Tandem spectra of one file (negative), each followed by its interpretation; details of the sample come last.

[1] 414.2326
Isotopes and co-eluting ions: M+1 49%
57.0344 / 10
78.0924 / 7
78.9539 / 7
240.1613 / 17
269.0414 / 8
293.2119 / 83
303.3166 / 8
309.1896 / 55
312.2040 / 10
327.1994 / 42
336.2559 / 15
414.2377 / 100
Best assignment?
Candidate ion formulas, none certain: C21H36NO5S- (71% of fragment height). Top candidate: [M-H]- of C21H37NO5S. If C21H36NO5S-: main product ions: 336.2559 C20H34NO3-, 327.1994 C18H31O3S-, 309.1896 C18H29O2S-, 293.2119 C18H29O3-, 240.1613 C13H22NO3-, 57.0344 C3H5O-. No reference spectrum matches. Observed at 11.7 min. Energy setting: 30.

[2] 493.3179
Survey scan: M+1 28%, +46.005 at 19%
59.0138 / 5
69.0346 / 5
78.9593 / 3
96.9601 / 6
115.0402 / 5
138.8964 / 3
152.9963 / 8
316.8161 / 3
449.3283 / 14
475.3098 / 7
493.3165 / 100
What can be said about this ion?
Ion formula probably C28H45O7-. A better scan would help confirm this. Observed at 11.6 min. Energy setting: 30.

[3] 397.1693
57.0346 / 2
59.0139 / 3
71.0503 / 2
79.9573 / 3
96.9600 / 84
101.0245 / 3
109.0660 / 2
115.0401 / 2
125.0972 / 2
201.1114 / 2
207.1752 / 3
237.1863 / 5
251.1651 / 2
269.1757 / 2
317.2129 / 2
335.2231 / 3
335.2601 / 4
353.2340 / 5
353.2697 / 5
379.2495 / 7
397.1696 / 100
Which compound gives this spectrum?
Ion formula probably C20H29O6S-. (p = 0.54) The spectrum may be mixed. Observed at 11.8 min. Energy setting: 30.
Ranked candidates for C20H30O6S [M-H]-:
CC1(CCOS(=O)(=O)O)C=C2C=CC3C(C)(C(=O)O)CCCC3(C)C2CC1: 0.12
CC12CCC(OS(=O)(=O)O)C=C1CCC1C2CCC2(C)C(C(=O)O)CCC12: 0.05
none of these: 0.83
Annotated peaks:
96.9600 = HO4S-
237.1863 = C15H25O2-
397.1696 = precursor

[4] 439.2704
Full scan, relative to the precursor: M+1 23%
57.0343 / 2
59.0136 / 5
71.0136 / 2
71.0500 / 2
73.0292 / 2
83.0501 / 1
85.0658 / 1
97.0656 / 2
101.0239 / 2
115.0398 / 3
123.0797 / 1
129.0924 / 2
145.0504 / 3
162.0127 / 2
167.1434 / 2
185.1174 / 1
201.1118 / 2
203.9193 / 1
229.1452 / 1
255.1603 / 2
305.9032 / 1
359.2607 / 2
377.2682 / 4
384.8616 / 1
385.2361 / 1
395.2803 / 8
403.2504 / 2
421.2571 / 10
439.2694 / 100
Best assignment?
Ion formula probably C24H39O7-. (p = 0.89). Observed at 11.9 min. Energy setting: 30.
Annotated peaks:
57.0343 = C3H5O-
59.0136 = C2H3O2-
71.0136 = C3H3O2-
71.0500 = C4H7O-
73.0292 = C3H5O2-
83.0501 = C5H7O-
85.0658 = C5H9O-
97.0656 = C6H9O-
101.0239 = C4H5O3-
115.0398 = C5H7O3-
129.0924 = C7H13O2-
145.0504 = C6H9O4-
167.1434 = C11H19O-
185.1174 = C10H17O3-
229.1452 = C12H21O4-
255.1603 = C14H23O4-
359.2607 = C23H35O3- (CH4O4 lost)
377.2682 = C23H37O4- (CH2O3 lost)
395.2803 = C23H39O5- (CO2 lost)
403.2504 = C24H35O5- (2 H2O lost)
439.2694 = precursor

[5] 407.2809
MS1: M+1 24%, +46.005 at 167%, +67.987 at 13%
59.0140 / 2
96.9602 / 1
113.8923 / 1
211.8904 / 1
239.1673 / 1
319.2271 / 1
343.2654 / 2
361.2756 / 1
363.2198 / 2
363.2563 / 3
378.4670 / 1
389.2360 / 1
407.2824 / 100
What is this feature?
Ion formula probably C24H39O5-. Observed at 11.6 min. Energy setting: 30.

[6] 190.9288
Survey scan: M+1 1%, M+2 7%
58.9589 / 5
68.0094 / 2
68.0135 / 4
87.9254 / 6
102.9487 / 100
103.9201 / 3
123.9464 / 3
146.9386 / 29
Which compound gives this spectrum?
Reads as inorganic or metal-containing ion. (p = 0.80). Observed at 11.8 min. Energy setting: 30.

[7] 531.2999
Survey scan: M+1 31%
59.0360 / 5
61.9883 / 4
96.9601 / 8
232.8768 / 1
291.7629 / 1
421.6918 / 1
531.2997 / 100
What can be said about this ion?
Ion formula probably C27H47O8S-. This ion alone may not settle the call. Observed at 11.7 min. Energy setting: 30.

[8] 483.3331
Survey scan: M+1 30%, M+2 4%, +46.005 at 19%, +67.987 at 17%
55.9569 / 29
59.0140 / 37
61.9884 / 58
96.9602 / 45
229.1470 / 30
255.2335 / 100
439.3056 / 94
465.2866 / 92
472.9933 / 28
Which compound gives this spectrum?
Ion formula probably C27H47O7-. Observed at 11.9 min. Energy setting: 30.

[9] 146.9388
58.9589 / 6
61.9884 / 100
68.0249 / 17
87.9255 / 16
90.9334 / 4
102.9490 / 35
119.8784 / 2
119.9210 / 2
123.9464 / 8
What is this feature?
Reads as inorganic or metal-containing ion. (p = 0.80) The spectrum may be mixed. Observed at 11.6 min. Energy setting: 30.

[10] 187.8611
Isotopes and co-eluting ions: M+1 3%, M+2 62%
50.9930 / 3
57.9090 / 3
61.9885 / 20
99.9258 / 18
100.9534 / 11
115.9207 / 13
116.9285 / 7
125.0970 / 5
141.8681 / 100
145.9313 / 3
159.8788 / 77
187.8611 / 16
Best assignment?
Reads as inorganic or metal-containing ion. (p = 0.80). Observed at 11.9 min. Energy setting: 30.

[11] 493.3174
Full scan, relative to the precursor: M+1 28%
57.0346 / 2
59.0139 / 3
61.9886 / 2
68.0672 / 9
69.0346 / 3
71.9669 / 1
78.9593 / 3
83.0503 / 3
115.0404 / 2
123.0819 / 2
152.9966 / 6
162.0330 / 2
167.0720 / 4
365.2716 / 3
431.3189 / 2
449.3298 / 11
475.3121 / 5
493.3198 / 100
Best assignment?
Ion formula probably C28H45O7-. Observed at 11.9 min. Energy setting: 30.

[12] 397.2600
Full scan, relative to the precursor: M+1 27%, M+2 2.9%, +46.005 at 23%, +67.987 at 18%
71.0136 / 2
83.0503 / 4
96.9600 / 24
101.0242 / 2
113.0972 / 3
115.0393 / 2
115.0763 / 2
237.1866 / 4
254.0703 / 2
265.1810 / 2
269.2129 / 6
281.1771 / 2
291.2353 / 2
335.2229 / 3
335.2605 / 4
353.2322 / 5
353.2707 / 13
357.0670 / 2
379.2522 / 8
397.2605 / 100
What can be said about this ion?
Ion formula probably C22H37O6-. (p = 0.90). Observed at 11.9 min. Energy setting: 30.
Ranked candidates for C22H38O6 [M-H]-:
CCCCC(=O)C(O)C=CC1C(O)CC(O)C1CCCCCCCCC(=O)O: 0.11
CCCCCC(O)C=CC1OC(O)CC(O)C1CC=CCCCCCC(=O)O: 0.09
none of these: 0.80
Annotated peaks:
71.0136 = C3H3O2-
83.0503 = C5H7O-
101.0242 = C4H5O3-
113.0972 = C7H13O-
115.0393 = C5H7O3-
115.0763 = C6H11O2-
237.1866 = C15H25O2-
265.1810 = C16H25O3-
269.2129 = C16H29O3-
281.1771 = C16H25O4-
335.2229 = C20H31O4- (C2H6O2 lost)
335.2605 = C21H35O3- (CH2O3 lost)
353.2322 = C20H33O5- (C2H4O lost)
353.2707 = C21H37O4- (CO2 lost)
397.2605 = precursor

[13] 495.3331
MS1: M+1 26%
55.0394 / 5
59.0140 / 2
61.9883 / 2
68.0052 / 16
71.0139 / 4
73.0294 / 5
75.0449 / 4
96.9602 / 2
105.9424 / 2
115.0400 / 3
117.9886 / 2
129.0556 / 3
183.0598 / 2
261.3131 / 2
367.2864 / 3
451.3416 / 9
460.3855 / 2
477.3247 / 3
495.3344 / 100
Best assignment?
Ion formula probably C28H47O7-. Observed at 11.9 min. Energy setting: 30.

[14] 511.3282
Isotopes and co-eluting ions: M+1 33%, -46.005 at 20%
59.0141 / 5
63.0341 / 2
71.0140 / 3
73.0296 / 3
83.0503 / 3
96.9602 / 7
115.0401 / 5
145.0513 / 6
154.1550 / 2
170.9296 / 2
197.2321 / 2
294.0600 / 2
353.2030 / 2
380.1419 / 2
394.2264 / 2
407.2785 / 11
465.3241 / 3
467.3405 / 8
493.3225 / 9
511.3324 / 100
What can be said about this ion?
No confident formula. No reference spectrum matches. Observed at 11.8 min. Energy setting: 30.

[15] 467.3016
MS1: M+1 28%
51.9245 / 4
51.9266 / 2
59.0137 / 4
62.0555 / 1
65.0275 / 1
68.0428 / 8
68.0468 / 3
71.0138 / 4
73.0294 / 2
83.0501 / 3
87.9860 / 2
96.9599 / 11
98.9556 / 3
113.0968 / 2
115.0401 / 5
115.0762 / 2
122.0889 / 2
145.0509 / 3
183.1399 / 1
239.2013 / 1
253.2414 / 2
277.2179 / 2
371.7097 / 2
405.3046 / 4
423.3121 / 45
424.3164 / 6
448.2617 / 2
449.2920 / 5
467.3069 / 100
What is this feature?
Precursor loses H2O to 449.2920, CO2 to 423.3121. Candidate ion formulas, none certain: C26H43O7- (56% of fragment height). Top candidate: [M-H]- of C26H44O7. If C26H43O7-: peaks explained: 449.2920 C26H41O6-, 423.3121 C25H43O5-, 145.0509 C6H9O4-, 115.0401 C5H7O3-, 113.0968 C7H13O-, 83.0501 C5H7O-, 73.0294 C3H5O2-, 71.0138 C3H3O2-, 59.0137 C2H3O2-. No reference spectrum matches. Observed at 11.9 min. Energy setting: 30.

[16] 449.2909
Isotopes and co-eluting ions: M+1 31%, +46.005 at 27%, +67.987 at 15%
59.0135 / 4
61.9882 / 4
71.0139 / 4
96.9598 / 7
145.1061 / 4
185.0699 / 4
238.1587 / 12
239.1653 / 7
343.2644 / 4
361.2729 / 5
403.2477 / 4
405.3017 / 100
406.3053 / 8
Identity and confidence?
Precursor loses CO2 to 405.3017. Candidate ion formulas, none certain: C26H41O6- (61% of fragment height). Top candidate: [M-H]- of C26H42O6. If C26H41O6-: peaks explained: 405.3017 C25H41O4-, 403.2477 C24H35O5-, 361.2729 C23H37O3-, 343.2644 C23H35O2-, 239.1653 C14H23O3-. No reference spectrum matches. Observed at 11.9 min. Energy setting: 30.

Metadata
Mass spectrometer: Thermo Scientific Q Exactive Plus
